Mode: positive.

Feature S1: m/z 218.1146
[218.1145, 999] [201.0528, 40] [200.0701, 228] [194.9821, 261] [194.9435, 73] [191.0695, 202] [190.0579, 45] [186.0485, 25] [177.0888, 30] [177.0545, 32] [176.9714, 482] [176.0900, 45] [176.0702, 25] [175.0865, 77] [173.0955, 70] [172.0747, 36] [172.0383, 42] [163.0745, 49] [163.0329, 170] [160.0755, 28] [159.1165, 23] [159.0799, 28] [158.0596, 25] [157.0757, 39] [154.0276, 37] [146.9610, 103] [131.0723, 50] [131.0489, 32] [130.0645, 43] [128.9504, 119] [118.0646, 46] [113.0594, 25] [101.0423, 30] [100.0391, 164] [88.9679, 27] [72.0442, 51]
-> The ion is C11H17NNaO2+. Another ion of the same compound would help confirm this. Some main peaks are unassigned, so the spectrum may be mixed. Retention time: 181 s.

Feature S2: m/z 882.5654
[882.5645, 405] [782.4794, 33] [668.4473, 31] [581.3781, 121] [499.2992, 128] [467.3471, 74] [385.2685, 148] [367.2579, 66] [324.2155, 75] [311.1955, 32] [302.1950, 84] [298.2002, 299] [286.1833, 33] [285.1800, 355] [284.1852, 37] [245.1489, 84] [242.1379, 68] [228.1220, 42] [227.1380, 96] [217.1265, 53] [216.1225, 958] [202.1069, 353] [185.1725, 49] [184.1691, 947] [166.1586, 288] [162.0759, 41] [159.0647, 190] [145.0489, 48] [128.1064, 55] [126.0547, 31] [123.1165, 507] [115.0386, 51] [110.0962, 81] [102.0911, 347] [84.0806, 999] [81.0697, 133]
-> By mass alone: 166.1586 C11H20N+, 159.0647 C7H11O4+, 128.1064 C7H14NO+, 123.1165 C9H15+, 115.0386 C5H7O3+, 110.0962 C7H12N+, 102.0911 C5H12NO+, 84.0806 C5H10N+, 81.0697 C6H9+. Often a marker: 84.0806 (lysine or pipecolate immonium); isomers are possible. Retention time: 182 s.

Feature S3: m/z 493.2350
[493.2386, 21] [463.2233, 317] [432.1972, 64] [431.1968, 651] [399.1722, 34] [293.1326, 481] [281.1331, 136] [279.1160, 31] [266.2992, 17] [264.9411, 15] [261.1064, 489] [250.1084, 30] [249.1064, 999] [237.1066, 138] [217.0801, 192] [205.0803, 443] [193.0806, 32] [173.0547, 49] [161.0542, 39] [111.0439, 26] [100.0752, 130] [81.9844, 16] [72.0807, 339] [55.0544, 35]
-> By mass alone: 100.0752 C5H10NO+, 72.0807 C4H10N+. Retention time: 182 s.

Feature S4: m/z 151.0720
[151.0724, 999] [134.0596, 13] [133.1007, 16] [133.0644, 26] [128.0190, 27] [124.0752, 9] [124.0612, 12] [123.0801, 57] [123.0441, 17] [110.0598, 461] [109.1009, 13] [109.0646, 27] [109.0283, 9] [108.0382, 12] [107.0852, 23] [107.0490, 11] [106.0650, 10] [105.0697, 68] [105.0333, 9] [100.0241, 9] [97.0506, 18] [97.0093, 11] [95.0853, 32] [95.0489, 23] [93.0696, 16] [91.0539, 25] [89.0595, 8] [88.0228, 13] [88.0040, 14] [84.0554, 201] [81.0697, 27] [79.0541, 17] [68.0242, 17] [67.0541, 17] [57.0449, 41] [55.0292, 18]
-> By mass alone: 110.0598 C6H8NO+, 109.0646 C7H9O+, 95.0853 C7H11+, 84.0554 C3H6N3+, 81.0697 C6H9+, 57.0449 C2H5N2+. Retention time: 183 s.

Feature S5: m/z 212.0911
[212.0910, 151] [precursor] [195.0644, 77] [C10H11O4+] [194.1166, 103] [194.0804, 105] [C10H12NO3+] [193.1214, 43] [170.0806, 554] [C8H12NO3+] [168.1014, 60] [C9H14NO2+] [167.0698, 53] [C9H11O3+] [166.1220, 54] [165.0885, 120] [163.0722, 40] [156.0650, 108] [C7H10NO3+] [153.0543, 81] [C8H9O3+] [152.0698, 64] [C8H10NO2+] [151.1113, 34] [151.0723, 914] [140.0338, 158] [C6H6NO3+] [139.0388, 34] [137.0595, 57] [C8H9O2+] [135.1166, 39] [135.0438, 35] [133.1007, 40] [128.0339, 139] [C5H6NO3+] [125.0593, 58] [C7H9O2+] [123.0438, 32] [109.0646, 47] [C7H9O+] [107.0852, 41] [C8H11+] [97.0644, 34] [95.0853, 41] [C7H11+] [93.0696, 40] [C7H9+] [86.0961, 46] [85.0646, 149] [C5H9O+] [83.0489, 35] [81.0697, 44] [C6H9+] [70.0650, 132] [C4H8N+] [57.0700, 999] [C4H9+]
-> Ion C10H14NO4+, likely [M+H]+ of C10H13NO4; structure open. (p = 0.85). Retention time: 183 s.

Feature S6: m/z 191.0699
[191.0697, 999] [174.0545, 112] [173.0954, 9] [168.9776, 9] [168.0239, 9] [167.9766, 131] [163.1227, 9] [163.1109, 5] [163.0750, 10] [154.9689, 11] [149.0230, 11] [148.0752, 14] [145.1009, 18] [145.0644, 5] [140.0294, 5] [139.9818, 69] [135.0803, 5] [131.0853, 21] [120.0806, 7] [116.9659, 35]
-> Ion formula probably C11H11O3+. This scan alone may not settle the call. Retention time: 183 s.

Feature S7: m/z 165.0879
[165.0879, 999] [precursor] [147.0800, 17] [141.9781, 6] [138.0771, 58] [C5H8N5+] [137.0958, 8] [136.0615, 51] [C5H6N5+] [124.0757, 5] [124.0616, 16] [123.0662, 38] [C5H7N4+] [123.0438, 7] [122.0597, 12] [120.0806, 14] [119.0852, 23] [111.0662, 36] [C4H7N4+] [109.0506, 19] [C4H5N4+] [105.0695, 5] [98.0710, 100] [C4H8N3+] [97.0506, 12] [94.0398, 15] [C4H4N3+] [91.0540, 8] [84.0554, 19] [C3H6N3+] [82.0398, 19] [C3H4N3+] [81.0696, 5] [72.0555, 25] [69.0446, 114] [C3H5N2+] [68.0241, 12] [57.0449, 12] [C2H5N2+] [56.0496, 11] [C3H6N+] [55.0290, 7] [C2H3N2+]
-> Ion C6H9N6+, likely [M+H]+ of C6H8N6; structure open. (p = 0.88). Retention time: 183 s.

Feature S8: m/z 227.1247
[227.1255, 53] [precursor] [209.1166, 24] [195.0985, 220] [C9H16NaO3+] [191.1060, 20] [186.9558, 20] [181.9504, 33] [181.1216, 13] [167.1059, 14] [167.0699, 167] [166.0902, 31] [165.0879, 999] [C8H14NaO2+] [163.9398, 33] [163.1110, 21] [163.0738, 24] [153.0884, 14] [151.0723, 135] [C7H12NaO2+] [149.0956, 13] [146.9610, 17] [139.0748, 11] [139.0387, 16] [135.0803, 13] [128.9504, 16] [121.1009, 12] [121.0280, 14] [109.0281, 12] [107.0853, 15] [95.0853, 12] [93.0697, 13] [90.9764, 11] [81.0698, 11] [57.0337, 10]
-> Ion formula probably C10H20NaO4+. Another ion of the same compound would help confirm this. (p = 0.87). Retention time: 184 s.

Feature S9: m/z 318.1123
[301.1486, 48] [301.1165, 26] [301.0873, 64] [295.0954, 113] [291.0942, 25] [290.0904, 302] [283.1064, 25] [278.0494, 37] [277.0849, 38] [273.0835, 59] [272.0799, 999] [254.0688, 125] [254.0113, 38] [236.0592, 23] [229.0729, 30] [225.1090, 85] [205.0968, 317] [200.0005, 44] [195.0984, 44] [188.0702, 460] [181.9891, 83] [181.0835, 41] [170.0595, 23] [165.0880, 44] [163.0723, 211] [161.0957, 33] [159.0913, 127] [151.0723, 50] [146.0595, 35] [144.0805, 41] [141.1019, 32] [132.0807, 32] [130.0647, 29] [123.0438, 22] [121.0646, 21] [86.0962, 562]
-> By mass alone: 159.0913 C10H11N2+, 86.0962 C5H12N+. Often a marker: 86.0962 (leucine or isoleucine immonium); isomers are possible. Retention time: 184 s.

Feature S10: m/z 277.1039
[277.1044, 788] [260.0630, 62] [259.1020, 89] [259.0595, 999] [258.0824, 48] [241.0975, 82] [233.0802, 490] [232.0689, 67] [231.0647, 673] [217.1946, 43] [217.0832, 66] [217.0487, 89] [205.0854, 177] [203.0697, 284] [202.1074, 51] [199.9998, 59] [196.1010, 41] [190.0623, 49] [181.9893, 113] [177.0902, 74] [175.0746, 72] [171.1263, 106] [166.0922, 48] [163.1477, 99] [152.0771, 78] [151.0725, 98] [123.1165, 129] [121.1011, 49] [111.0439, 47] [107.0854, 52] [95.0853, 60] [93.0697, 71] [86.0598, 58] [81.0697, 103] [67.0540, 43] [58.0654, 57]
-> The ion is C13H18NaO5+. This scan alone may not settle the call. Retention time: 184 s.

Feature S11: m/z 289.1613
[275.1459, 14] [271.0595, 23] [257.1349, 39] [249.1090, 69] [243.0651, 12] [227.1244, 55] [C8H15N6O2+] [212.0702, 14] [196.1020, 36] [195.0984, 991] [C7H11N6O+] [166.0921, 29] [165.0879, 999] [163.0723, 10] [152.0770, 20] [151.0723, 806] [139.0724, 11] [123.1166, 11] [120.0442, 13] [113.0594, 12] [81.0698, 11]
-> The ion is C10H21N6O4+. Likely class: Organooxygen compounds. (p = 0.95). Retention time: 186 s.

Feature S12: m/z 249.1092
[249.1107, 999] [precursor] [231.1013, 23] [C14H15O3+] [231.0627, 23] [221.1168, 20] [C13H17O3+] [221.0789, 27] [217.0843, 75] [217.0492, 117] [208.0948, 60] [205.0842, 29] [204.1004, 38] [203.1041, 46] [203.0698, 18] [C12H11O3+] [202.1054, 57] [199.0745, 26] [C13H11O2+] [191.1065, 58] [C12H15O2+] [189.0906, 133] [C12H13O2+] [189.0732, 59] [189.0540, 47] [C11H9O3+] [188.0701, 17] [175.0749, 31] [C11H11O2+] [173.0955, 21] [C12H13O+] [171.0798, 40] [C12H11O+] [161.0959, 57] [C11H13O+] [160.0949, 56] [159.0912, 22] [153.0542, 89] [C8H9O3+] [150.1273, 17] [147.0799, 30] [C10H11O+] [145.0636, 22] [C10H9O+] [143.0851, 19] [C11H11+] [131.0684, 21] [124.0727, 16] [106.0859, 18] [99.0437, 32] [C5H7O2+] [95.0852, 18] [C7H11+] [81.0695, 24] [C6H9+]
-> Ion formula probably C14H17O4+. (p = 0.81). Retention time: 187 s.

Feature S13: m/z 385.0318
[385.0316, 999] [precursor] [344.0818, 29] [343.0778, 101] [343.0404, 6] [326.0143, 18] [325.0105, 236] [C12H12Cl2N2NaO3+] [317.0556, 6] [290.0168, 6] [289.0120, 44] [C9H12Cl2N2NaO3+] [285.0833, 7] [256.9743, 7] [139.0723, 6] [134.0593, 24] [C8H8NO+] [130.0651, 5]
-> Ion C14H16Cl2N2NaO5+, likely [M+Na]+ of C14H16Cl2N2O5; structure open. Another ion of the same compound would help confirm this. (p = 0.72). Retention time: 188 s.

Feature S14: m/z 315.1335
[315.1335, 38] [precursor] [297.2215, 14] [284.1100, 104] [283.1069, 999] [C16H15N2O3+] [275.0099, 12] [273.0769, 10] [265.0965, 38] [255.1120, 16] [251.9946, 85] [247.0858, 69] [C16H11N2O+] [240.0857, 13] [239.0808, 109] [C14H11N2O2+] [236.0923, 14] [235.0856, 30] [233.9842, 27] [218.0804, 13] [216.1226, 13] [213.0649, 22] [211.0860, 86] [C13H11N2O+] [185.0704, 36] [156.1379, 205] [154.0860, 13] [150.0546, 35] [132.0439, 23] [126.0907, 11] [123.1166, 12] [121.0838, 41] [120.0805, 62] [C8H10N+] [102.0911, 25] [85.0806, 51] [81.0333, 21]
-> Ion formula probably C17H19N2O4+. (p = 0.72). Retention time: 188 s.

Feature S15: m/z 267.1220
[267.1207, 455] [precursor] [249.1105, 179] [236.0989, 55] [235.0958, 797] [C13H15O4+] [222.1227, 56] [221.1273, 211] [217.0853, 579] [C13H13O3+] [207.0978, 71] [206.0920, 319] [205.0970, 185] [203.1056, 48] [C13H15O2+] [202.1071, 162] [200.1459, 153] [199.0749, 171] [C13H11O2+] [193.1378, 104] [191.1062, 145] [C12H15O2+] [190.0929, 53] [189.0905, 999] [C12H13O2+] [175.0749, 195] [C11H11O2+] [171.0798, 141] [C12H11O+] [161.0957, 137] [C11H13O+] [157.0643, 55] [C11H9O+] [154.0491, 65] [153.0542, 179] [C8H9O3+] [147.0800, 118] [C10H11O+] [143.0944, 90] [136.0614, 55] [124.0520, 199] [C7H8O2+•] [123.1165, 277] [C9H15+] [116.1067, 158] [102.0911, 132] [99.0438, 77] [C5H7O2+] [86.0963, 53] [84.0807, 46] [81.0705, 132] [C6H9+] [57.0708, 62]
-> Ion C14H19O5+, likely [M+H]+ of C14H18O5; structure open. (p = 0.81). Retention time: 188 s.

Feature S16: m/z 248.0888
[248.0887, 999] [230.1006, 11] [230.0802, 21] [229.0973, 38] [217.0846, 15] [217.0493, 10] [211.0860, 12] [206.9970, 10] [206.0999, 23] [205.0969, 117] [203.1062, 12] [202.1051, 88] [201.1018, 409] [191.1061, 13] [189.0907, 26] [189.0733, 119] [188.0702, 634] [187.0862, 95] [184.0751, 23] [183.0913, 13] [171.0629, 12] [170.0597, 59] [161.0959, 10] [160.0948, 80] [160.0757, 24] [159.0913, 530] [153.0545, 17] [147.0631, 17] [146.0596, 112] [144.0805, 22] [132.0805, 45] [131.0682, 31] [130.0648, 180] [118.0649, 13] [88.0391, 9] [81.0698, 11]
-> Ion formula probably C11H15NNaO4+. This scan alone may not settle the call. Retention time: 189 s.

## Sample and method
Species: Alternaria
Instrument: Q Exactive
Preparation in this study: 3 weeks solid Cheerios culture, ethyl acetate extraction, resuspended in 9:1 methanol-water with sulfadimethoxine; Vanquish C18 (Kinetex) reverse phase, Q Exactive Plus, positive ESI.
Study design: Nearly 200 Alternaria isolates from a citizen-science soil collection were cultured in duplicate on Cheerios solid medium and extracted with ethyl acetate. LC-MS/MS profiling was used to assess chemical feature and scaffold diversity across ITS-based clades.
Extract: ethyl acetate
Method: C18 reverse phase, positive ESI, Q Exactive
Material: fungal culture extract
Time: 3 weeks
Study: Chemical and Genetic Fungal Diversity
Accession: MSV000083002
